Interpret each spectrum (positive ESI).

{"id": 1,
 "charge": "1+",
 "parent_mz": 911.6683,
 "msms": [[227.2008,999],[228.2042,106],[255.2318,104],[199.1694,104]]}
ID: Best ion formula, uncertain: C48H95O15+. Another ion of the same compound would help confirm this. (p = 0.86). Eluted at 9.3 min.
Peaks: 199.1694 = C12H23O2+ | 227.2008 = C14H27O2+ | 255.2318 = C16H31O2+

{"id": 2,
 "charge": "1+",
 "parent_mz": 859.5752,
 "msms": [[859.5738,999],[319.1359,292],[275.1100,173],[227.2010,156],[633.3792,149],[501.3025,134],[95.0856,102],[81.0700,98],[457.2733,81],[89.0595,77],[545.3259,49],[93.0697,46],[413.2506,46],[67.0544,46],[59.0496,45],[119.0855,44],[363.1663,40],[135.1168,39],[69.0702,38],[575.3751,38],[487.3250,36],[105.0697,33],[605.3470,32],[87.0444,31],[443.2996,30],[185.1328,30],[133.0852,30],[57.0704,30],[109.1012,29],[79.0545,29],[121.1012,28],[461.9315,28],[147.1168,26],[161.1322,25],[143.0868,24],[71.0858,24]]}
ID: Small ions: 161.1322 C12H17+, 147.1168 C11H15+, 135.1168 C10H15+, 121.1012 C9H13+, 119.0855 C9H11+, 109.1012 C8H13+, 105.0697 C8H9+, 95.0856 C7H11+, 93.0697 C7H9+, 89.0595 C4H9O2+, 87.0444 C4H7O2+, 81.0700 C6H9+, 79.0545 C6H7+, 71.0858 C5H11+, 69.0702 C5H9+, 67.0544 C5H7+, 59.0496 C3H7O+, 57.0704 C4H9+. Eluted at 9.3 min.

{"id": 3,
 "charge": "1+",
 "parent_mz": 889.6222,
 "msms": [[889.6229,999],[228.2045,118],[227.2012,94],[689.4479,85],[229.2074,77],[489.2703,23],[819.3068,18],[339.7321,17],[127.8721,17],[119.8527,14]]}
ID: Best ion formula, uncertain: C46H90NaO14+. Eluted at 9.3 min.

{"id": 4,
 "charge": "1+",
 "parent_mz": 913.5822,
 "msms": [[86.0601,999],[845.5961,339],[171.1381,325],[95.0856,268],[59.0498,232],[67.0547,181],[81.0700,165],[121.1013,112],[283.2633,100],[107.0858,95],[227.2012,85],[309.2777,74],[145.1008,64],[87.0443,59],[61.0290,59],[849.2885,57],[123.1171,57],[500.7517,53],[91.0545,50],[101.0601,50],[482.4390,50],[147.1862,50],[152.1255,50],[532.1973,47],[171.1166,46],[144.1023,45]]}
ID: Small ions: 171.1381 C10H19O2+, 145.1008 C11H13+, 123.1171 C9H15+, 121.1013 C9H13+, 107.0858 C8H11+, 101.0601 C5H9O2+, 95.0856 C7H11+, 91.0545 C7H7+, 87.0443 C4H7O2+, 86.0601 C4H8NO+, 81.0700 C6H9+, 67.0547 C5H7+, 61.0290 C2H5O2+, 59.0498 C3H7O+. Eluted at 9.3 min.

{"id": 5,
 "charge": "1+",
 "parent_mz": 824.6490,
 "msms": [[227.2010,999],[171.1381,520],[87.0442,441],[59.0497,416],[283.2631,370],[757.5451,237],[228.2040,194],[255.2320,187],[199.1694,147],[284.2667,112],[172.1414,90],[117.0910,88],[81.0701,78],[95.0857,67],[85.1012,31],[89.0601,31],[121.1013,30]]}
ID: Best ion formula, uncertain: C44H90NO12+. This scan alone may not settle the call. (p = 0.69). Eluted at 9.4 min.
Peaks: 59.0497 = C3H7O+ | 81.0701 = C6H9+ | 87.0442 = C4H7O2+ | 95.0857 = C7H11+ | 117.0910 = C6H13O2+ | 171.1381 = C10H19O2+ | 199.1694 = C12H23O2+ | 227.2010 = C14H27O2+ | 255.2320 = C16H31O2+ | 283.2631 = C18H35O2+
Structure candidates for C44H86O12 [M+NH4]+, most likely first: CCCCCCCCCCCCCC(=O)OCCOCCOCCOCCOCCOCCOCCOCCOCCOC(=O)CCCCCCCCCCC (in silico) 0.12 | not listed 0.88

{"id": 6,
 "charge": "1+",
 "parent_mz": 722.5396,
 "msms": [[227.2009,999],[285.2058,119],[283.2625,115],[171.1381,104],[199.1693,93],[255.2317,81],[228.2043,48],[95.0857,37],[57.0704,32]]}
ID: Small ions: 171.1381 C10H19O2+. Tentative formulas, best first: C38H76NO11+ (93% of fragment height). Eluted at 9.4 min.

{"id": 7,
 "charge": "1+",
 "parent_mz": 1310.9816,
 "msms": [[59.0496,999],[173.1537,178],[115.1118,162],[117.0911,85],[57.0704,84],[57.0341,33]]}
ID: Small ions: 173.1537 C10H21O2+, 117.0911 C6H13O2+, 115.1118 C7H15O+, 59.0496 C3H7O+, 57.0704 C4H9+. Eluted at 9.4 min.

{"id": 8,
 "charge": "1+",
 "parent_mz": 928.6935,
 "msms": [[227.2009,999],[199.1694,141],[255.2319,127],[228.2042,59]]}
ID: Tentatively CCCCCCCCCCCC(=O)OCCOCCOCCOCCOCCOCCOCCOCCOCCOCCOCCOCCOC(=O)CCCCCCCCCCC or a related isomer (C48H94O15, [M+NH4]+). Likely class: Glycerolipids. (p = 0.54). Eluted at 9.3 min.
Peaks: 199.1694 = C12H23O2+ | 227.2009 = C14H27O2+ | 255.2319 = C16H31O2+
Structure candidates for C48H94O15 [M+NH4]+, most likely first: CCCCCCCCCCCC(=O)OCCOCCOCCOCCOCCOCCOCCOCCOCCOCCOCCOCCOC(=O)CCCCCCCCCCC 0.54 | CCCCCCCCCCCCCC(=O)OCCOCCOCCOCCOCCOCCOCCOCCOCCOCCOCCOCCOC(=O)CCCCCCCCC (in silico) 0.05 | not listed 0.41

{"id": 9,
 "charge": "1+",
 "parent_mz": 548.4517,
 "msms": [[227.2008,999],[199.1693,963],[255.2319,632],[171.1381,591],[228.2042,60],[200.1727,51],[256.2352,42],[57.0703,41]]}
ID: Best ion formula, uncertain: C30H62NO7+. Likely class: Fatty Acyls. (p = 0.82). Eluted at 9.2 min.
Peaks: 57.0703 = C4H9+ | 171.1381 = C10H19O2+ | 199.1693 = C12H23O2+ | 227.2008 = C14H27O2+ | 255.2319 = C16H31O2+

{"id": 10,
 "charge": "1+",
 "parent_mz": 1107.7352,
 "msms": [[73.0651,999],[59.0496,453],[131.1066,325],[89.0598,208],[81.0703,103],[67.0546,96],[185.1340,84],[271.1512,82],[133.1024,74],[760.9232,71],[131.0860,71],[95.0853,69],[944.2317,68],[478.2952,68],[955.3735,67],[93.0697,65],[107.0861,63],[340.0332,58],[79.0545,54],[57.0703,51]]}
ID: Small ions: 131.1066 C7H15O2+, 131.0860 C10H11+, 107.0861 C8H11+, 95.0853 C7H11+, 93.0697 C7H9+, 89.0598 C4H9O2+, 81.0703 C6H9+, 79.0545 C6H7+, 73.0651 C4H9O+, 67.0546 C5H7+, 59.0496 C3H7O+, 57.0703 C4H9+. Eluted at 9.5 min.

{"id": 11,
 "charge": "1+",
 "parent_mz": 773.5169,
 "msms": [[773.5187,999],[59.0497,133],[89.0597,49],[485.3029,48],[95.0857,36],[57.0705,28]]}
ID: Small ions: 95.0857 C7H11+, 89.0597 C4H9O2+, 59.0497 C3H7O+, 57.0705 C4H9+. Eluted at 9.4 min.

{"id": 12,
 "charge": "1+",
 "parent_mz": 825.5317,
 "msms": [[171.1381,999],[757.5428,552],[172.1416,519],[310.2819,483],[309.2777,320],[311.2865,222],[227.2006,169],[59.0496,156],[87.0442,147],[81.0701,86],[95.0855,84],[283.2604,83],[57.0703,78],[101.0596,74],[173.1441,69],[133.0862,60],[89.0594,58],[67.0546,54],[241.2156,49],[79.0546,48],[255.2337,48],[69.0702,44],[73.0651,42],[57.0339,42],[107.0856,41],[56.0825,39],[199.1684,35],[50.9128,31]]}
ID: Small ions: 171.1381 C10H19O2+, 101.0596 C5H9O2+, 95.0855 C7H11+, 89.0594 C4H9O2+, 87.0442 C4H7O2+, 81.0701 C6H9+, 67.0546 C5H7+, 59.0496 C3H7O+, 57.0703 C4H9+. Eluted at 9.4 min.

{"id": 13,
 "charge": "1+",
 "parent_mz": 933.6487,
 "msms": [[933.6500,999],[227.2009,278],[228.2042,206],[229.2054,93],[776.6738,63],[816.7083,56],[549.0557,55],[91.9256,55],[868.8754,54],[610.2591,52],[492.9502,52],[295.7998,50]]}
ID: Best ion formula, uncertain: C50H93O15+. This scan alone may not settle the call. Eluted at 9.3 min.

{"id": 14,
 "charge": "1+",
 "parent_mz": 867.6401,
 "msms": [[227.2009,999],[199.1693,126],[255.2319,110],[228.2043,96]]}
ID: Tentatively CCCCCCCCCCCC(=O)OCCOCCOCCOCCOCCOCCOCCOCCOCCOCCOCCOC(=O)CCCCCCCCCCC or a related isomer (C46H90O14, [M+H]+). Likely class: Glycerolipids. Another ion of the same compound would help confirm this. (p = 0.61). Eluted at 9.3 min.
Peaks: 199.1693 = C12H23O2+ | 227.2009 = C14H27O2+ | 255.2319 = C16H31O2+

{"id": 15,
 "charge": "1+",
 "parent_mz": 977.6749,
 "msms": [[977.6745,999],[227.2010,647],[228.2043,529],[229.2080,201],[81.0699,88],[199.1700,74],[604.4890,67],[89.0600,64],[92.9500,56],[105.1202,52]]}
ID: Tentatively CCCCCCCCCCCC(=O)OCCOCCOCCOCCOCCOCCOCCOCCOCCOCCOCCOCCOCCOC(=O)CCCCCCCCCCC or a related isomer (C50H98O16, [M+Na]+). (p = 0.66). Eluted at 9.3 min.
Peaks: 81.0699 = C6H9+ | 89.0600 = C4H9O2+ | 199.1700 = C12H23O2+ | 227.2010 = C14H27O2+ | 977.6745 = C50H98NaO16+ (precursor)
Structure candidates for C50H98O16 [M+Na]+, most likely first: CCCCCCCCCCCC(=O)OCCOCCOCCOCCOCCOCCOCCOCCOCCOCCOCCOCCOCCOC(=O)CCCCCCCCCCC 0.66 | not listed 0.34

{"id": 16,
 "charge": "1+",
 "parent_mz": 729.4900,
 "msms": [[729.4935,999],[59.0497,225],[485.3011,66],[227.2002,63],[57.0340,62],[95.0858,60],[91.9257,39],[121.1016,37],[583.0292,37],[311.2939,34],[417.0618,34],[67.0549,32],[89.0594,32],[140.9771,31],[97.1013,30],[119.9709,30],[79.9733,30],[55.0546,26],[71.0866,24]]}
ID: Best ion formula, uncertain: C38H74KO10+. Another ion of the same compound would help confirm this. (p = 0.62). Eluted at 9.5 min.
Peaks: 55.0546 = C4H7+ | 57.0340 = C3H5O+ | 59.0497 = C3H7O+ | 67.0549 = C5H7+ | 95.0858 = C7H11+ | 97.1013 = C7H13+ | 121.1016 = C9H13+ | 227.2002 = C14H27O2+ | 311.2939 = C20H39O2+ | 729.4935 = C38H74KO10+ (precursor)

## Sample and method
Organism or sample type: Homo sapiens
Mass spectrometer: Q Exactive
Study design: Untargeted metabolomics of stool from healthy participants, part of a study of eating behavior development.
Extract: ethanol-water (9:1)
Method: C18 RP-UHPLC, Q Exactive, positive mode
Clinical group: healthy
Material: stool
Data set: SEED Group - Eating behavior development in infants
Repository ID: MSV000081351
